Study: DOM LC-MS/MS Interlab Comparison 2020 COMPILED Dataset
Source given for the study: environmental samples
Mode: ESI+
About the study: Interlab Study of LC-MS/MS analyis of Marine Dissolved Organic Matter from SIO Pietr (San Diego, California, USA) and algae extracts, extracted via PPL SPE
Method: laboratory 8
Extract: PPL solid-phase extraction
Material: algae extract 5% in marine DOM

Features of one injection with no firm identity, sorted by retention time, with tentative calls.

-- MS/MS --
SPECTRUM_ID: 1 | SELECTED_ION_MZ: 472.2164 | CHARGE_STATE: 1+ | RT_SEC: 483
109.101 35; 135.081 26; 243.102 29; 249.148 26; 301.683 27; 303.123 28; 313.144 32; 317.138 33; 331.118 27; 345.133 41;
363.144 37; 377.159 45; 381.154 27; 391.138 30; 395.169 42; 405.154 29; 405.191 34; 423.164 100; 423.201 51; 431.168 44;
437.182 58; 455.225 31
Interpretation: Precursor loses H2O + NH3 to 437.182, C3H9NO2 to 381.154. By mass alone: 135.081 C9H11O+, 109.101 C8H13+.

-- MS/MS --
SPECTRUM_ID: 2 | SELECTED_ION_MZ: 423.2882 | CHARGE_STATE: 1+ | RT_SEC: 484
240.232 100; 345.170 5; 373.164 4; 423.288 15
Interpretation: Tentatively CCCCCCCCCCCC(=O)NCCC[N+](C)(C)CC(O)CS(=O)(=O)[O-] or a related isomer (C20H42N2O5S, [M+H]+).
Assigned peaks: 240.232: C15H30NO+; 423.288: precursor
Chance of each structure for C20H42N2O5S [M+H]+: CCCCCCCCCCCC(=O)NCCC[N+](C)(C)CC(O)CS(=O)(=O)[O-] 0.56; something else 0.44

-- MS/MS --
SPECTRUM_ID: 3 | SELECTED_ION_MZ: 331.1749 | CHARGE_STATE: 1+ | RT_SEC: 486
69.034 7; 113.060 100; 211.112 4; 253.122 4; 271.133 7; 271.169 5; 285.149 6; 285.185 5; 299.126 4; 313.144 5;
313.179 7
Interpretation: Tentative composition C16H27O7+. This ion alone may not settle the call.
Assigned peaks: 69.034: C4H5O+; 113.060: C6H9O2+; 211.112: C15H15O+

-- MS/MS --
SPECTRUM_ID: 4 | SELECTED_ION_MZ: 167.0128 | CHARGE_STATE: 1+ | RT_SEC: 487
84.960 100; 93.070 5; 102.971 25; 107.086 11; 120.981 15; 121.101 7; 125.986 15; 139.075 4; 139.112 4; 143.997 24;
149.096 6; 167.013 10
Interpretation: Reads as inorganic or metal-containing ion.

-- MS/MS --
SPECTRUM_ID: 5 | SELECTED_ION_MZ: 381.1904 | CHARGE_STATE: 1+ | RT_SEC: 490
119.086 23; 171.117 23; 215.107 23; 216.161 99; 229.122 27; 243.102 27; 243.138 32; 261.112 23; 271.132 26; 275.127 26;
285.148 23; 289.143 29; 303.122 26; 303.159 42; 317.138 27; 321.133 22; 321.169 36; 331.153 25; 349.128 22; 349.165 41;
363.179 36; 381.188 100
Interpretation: Precursor loses CH4O to 349.165. By mass alone: 171.117 C13H15+, 119.086 C9H11+.

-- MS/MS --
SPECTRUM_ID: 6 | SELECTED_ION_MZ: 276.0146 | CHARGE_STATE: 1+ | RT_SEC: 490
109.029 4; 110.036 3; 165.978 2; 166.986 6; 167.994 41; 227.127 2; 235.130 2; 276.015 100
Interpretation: Tentative composition C13H10NO2S2+. Class: Benzothiazoles.
Assigned peaks: 109.029: C6H5O2+; 165.978: C7H4NS2+; 166.986: C7H5NS2+•; 167.994: C7H6NS2+; 276.015: precursor
Chance of each structure for C13H9NO2S2 [M+H]+: 2-(1,3-benzothiazol-2-ylsulfanyl)benzene-1,4-diol, Oc1ccc(O)c(Sc2nc3ccccc3s2)c1 0.25; something else 0.75

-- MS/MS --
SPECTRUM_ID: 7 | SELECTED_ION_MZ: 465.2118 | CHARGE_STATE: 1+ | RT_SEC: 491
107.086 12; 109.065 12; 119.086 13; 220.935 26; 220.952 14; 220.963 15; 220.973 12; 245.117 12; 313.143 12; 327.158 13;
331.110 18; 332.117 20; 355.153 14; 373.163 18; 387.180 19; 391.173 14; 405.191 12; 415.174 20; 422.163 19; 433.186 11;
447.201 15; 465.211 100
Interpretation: Tentative composition C24H33O9+.

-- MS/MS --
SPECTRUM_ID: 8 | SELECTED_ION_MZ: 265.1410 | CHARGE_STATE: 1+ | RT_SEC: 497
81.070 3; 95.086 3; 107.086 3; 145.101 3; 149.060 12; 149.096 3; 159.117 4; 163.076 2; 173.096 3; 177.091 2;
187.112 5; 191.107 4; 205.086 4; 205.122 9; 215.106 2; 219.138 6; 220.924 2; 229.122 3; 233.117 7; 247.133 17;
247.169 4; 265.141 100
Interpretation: Precursor loses 2 H2O to 229.122. By mass alone: 107.086 C8H11+, 95.086 C7H11+, 81.070 C6H9+.

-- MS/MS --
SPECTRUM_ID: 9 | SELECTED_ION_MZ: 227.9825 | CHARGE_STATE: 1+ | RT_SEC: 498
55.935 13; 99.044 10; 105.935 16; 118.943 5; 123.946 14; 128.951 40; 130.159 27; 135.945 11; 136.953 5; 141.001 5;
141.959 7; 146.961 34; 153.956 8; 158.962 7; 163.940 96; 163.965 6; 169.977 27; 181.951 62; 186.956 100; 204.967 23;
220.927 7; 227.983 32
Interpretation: Reads as inorganic or metal-containing ion.

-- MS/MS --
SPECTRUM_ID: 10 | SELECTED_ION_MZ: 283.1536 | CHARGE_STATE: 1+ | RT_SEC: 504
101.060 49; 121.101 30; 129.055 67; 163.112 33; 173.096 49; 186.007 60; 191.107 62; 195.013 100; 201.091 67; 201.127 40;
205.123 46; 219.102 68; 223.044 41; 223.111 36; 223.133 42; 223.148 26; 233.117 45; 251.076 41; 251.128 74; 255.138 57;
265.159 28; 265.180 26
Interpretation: Likely formula C15H22O5 ([M+H]+, ion C15H23O5+).
Assigned peaks: 101.060: C5H9O2+; 121.101: C9H13+; 129.055: C6H9O3+; 163.112: C11H15O+; 173.096: C12H13O+; 191.107: C12H15O2+ (loss of C3H8O3); 201.091: C13H13O2+ (loss of C2H10O3); 201.127: C14H17O+ (loss of CH6O4); 205.123: C13H17O2+ (loss of C2H6O3); 219.102: C13H15O3+ (loss of C2H8O2); 223.133: C13H19O3+ (loss of C2H4O2); 233.117: C14H17O3+ (loss of CH6O2); 251.128: C14H19O4+ (loss of CH4O)

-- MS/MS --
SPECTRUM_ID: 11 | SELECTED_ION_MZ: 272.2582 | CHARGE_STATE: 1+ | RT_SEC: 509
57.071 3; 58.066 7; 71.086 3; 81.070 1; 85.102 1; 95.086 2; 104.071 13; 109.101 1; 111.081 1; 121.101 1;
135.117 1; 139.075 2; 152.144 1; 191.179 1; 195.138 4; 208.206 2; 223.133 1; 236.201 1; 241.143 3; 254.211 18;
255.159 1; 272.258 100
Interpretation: Likely formula C16H33NO2 ([M+H]+, ion C16H34NO2+).
Assigned peaks: 57.071: C4H9+; 58.066: C3H8N+; 71.086: C5H11+; 81.070: C6H9+; 85.102: C6H13+; 95.086: C7H11+; 104.071: C4H10NO2+; 109.101: C8H13+; 111.081: C7H11O+; 121.101: C9H13+; 135.117: C10H15+; 191.179: C14H23+ (loss of C2H11NO2); 208.206: C14H26N+ (loss of C2H8O2); 272.258: precursor
Chance of each structure for C16H33NO2 [M+H]+: 2-(Dodecyldimethylammonio)acetate, CCCCCCCCCCCC[N+](C)(C)CC(=O)[O-] 0.42; something else 0.58

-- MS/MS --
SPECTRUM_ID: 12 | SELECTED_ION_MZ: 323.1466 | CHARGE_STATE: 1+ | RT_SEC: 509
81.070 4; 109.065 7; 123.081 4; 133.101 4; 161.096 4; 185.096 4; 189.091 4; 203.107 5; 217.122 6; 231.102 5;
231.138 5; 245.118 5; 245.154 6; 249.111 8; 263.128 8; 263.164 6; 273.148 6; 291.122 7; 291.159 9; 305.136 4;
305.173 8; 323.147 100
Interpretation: Tentative composition C15H24NaO6+. A better scan would help confirm this.
Assigned peaks: 81.070: C6H9+; 109.065: C7H9O+; 123.081: C8H11O+; 133.101: C10H13+; 161.096: C11H13O+; 185.096: C13H13O+; 189.091: C12H13O2+; 203.107: C13H15O2+; 217.122: C14H17O2+; 231.102: C14H15O3+ (loss of CH9NaO3); 231.138: C15H19O2+ (loss of H5NaO4); 245.118: C15H17O3+ (loss of H7NaO3); 249.111: C12H18NaO4+ (loss of C3H6O2); 263.128: C15H19O4+ (loss of H5NaO2); 305.136: C15H22NaO5+ (loss of H2O); 323.147: precursor

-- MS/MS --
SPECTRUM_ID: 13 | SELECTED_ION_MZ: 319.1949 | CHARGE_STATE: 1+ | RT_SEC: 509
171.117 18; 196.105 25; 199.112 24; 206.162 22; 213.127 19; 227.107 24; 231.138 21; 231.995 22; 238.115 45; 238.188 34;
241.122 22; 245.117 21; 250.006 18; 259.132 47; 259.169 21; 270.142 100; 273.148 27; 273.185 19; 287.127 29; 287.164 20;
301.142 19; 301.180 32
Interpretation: By mass alone: 171.117 C13H15+.

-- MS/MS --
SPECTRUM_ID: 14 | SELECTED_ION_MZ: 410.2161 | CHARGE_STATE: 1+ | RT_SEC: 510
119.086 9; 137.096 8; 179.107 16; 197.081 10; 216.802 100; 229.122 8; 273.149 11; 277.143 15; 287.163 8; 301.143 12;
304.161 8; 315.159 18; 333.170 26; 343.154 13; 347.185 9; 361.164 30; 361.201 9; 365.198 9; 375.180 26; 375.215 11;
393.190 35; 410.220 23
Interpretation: Composition C21H32NO7+; not identified further. A better scan would help confirm this.

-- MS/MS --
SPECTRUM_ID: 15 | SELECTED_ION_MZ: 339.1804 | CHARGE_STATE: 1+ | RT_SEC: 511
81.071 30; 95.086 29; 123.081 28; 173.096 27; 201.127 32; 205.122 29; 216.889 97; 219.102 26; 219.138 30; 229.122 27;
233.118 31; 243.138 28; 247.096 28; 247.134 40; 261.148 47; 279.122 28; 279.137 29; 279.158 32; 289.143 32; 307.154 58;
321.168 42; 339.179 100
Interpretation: By mass alone: 123.081 C8H11O+, 95.086 C7H11+, 81.071 C6H9+.

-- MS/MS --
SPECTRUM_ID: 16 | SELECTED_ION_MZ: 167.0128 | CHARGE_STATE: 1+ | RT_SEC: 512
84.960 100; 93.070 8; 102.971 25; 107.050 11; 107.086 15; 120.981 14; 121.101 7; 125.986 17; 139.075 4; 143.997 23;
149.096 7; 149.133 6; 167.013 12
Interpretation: Reads as inorganic or metal-containing ion.

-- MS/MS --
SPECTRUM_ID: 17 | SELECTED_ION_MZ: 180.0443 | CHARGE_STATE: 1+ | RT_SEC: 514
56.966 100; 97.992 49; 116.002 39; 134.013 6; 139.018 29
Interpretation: Reads as calcium adduct ion (CaC6H10N3O+).

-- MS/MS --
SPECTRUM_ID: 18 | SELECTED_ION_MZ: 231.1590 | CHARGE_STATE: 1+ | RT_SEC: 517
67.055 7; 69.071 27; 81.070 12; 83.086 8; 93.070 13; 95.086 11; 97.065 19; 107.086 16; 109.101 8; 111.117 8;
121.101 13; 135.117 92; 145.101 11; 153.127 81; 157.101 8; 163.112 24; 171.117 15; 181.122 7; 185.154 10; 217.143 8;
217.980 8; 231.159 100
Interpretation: Tentatively 11-methoxy-11-oxoundecanoic acid, COC(=O)CCCCCCCCCC(=O)O or a related isomer (C12H22O4, [M+H]+).
Assigned peaks: 67.055: C5H7+; 69.071: C5H9+; 81.070: C6H9+; 83.086: C6H11+; 93.070: C7H9+; 95.086: C7H11+; 97.065: C6H9O+; 107.086: C8H11+; 109.101: C8H13+; 111.117: C8H15+; 121.101: C9H13+; 135.117: C10H15+ (loss of C2H8O4); 145.101: C11H13+ (loss of CH10O4); 153.127: C10H17O+ (loss of C2H6O3); 163.112: C11H15O+ (loss of CH8O3); 181.122: C11H17O2+ (loss of CH6O2); 185.154: C11H21O2+ (loss of CH2O2); 217.143: C11H21O4+ (loss of CH2); 231.159: precursor
Chance of each structure for C12H22O4 [M+H]+: 11-methoxy-11-oxoundecanoic acid, COC(=O)CCCCCCCCCC(=O)O 0.11; Dodecanedioic acid, O=C(O)CCCCCCCCCCC(=O)O 0.11; something else 0.78

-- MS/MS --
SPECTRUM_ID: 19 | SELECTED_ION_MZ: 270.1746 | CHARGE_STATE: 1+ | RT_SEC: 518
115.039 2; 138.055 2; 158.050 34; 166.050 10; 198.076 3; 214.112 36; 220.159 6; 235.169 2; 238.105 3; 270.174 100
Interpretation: Likely formula C12H23N5S ([M+H]+, ion C12H24N5S+). A better scan would help confirm this.
Assigned peaks: 214.112: C8H16N5S+ (loss of C4H8); 220.159: C8H22N5S+ (loss of C4H2); 270.174: precursor
Chance of each structure for C12H23N5S [M+H]+: CSc1nc(NCC(C)C)nc(NCC(C)C)n1 0.05; CSc1nc(NC(C)(C)C)nc(NC(C)(C)C)n1 0.05; something else 0.90

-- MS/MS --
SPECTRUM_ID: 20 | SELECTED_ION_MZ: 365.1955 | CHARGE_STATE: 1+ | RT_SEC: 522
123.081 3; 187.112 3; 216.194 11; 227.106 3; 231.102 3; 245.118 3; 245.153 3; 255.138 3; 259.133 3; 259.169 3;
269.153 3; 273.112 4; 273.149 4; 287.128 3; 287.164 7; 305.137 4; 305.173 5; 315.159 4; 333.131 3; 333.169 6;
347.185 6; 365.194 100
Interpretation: By mass alone: 123.081 C8H11O+.

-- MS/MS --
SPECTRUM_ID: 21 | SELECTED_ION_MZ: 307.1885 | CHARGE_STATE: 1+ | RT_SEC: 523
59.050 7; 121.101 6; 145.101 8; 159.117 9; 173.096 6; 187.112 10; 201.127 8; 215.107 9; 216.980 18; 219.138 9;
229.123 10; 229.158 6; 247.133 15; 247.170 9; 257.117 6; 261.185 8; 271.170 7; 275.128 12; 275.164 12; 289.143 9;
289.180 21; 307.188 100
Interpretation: Composition C16H28NaO4+; not identified further. This ion alone may not settle the call.

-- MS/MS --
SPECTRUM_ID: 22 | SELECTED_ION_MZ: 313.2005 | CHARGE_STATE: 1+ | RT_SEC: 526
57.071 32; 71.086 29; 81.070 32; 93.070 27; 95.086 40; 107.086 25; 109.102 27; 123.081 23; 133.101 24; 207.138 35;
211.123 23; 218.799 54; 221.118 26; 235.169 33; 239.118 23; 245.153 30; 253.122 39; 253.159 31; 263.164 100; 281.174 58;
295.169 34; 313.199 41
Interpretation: Tentative composition C17H29O5+.
Assigned peaks: 57.071: C4H9+; 71.086: C5H11+; 81.070: C6H9+; 93.070: C7H9+; 95.086: C7H11+; 107.086: C8H11+; 109.102: C8H13+; 123.081: C8H11O+; 133.101: C10H13+; 207.138: C13H19O2+; 235.169: C15H23O2+ (loss of C2H6O3); 245.153: C16H21O2+ (loss of CH8O3); 263.164: C16H23O3+ (loss of CH6O2); 281.174: C16H25O4+ (loss of CH4O); 313.199: precursor
